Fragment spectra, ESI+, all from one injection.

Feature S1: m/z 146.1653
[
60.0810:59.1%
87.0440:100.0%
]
Ion formula C7H20N3+; adduct and structure open. Retention time: 1.9 min.

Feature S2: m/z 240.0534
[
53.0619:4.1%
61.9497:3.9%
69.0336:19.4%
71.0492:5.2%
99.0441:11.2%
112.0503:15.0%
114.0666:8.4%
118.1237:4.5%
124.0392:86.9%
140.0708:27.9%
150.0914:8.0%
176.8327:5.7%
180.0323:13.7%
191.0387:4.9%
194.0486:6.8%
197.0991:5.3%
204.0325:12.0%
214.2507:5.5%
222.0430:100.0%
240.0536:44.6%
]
Best ion formula, uncertain: C7H14NO6S+. This spectrum alone may not be enough to confirm it. Confidence 0.53. Retention time: 1.9 min.
Possible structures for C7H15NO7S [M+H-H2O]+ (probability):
O=CC(O)C(O)C(O)CNCCS(=O)(=O)O (in silico): 10%
something else: 90%
Assigned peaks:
69.0336 C4H5O+
71.0492 C4H7O+
99.0441 C5H7O2+
124.0392 C6H6NO2+
140.0708 C7H10NO2+
180.0323 C5H10NO4S+
194.0486 C6H12NO4S+
204.0325 C7H10NO4S+
222.0430 C7H12NO5S+
240.0536 precursor

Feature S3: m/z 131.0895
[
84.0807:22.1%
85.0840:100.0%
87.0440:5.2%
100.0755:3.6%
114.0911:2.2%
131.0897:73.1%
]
Ion formula C6H12NO2+; adduct and structure open. What was isolated is the M+1 isotope of that ion. Retention time: 2.0 min.

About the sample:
Species: Homo sapiens
Run details: extract: lyophilized; treatment: omnivore diet; method: LC-MS/MS positive, data-dependent MS2 setting IE1; material: stool
Data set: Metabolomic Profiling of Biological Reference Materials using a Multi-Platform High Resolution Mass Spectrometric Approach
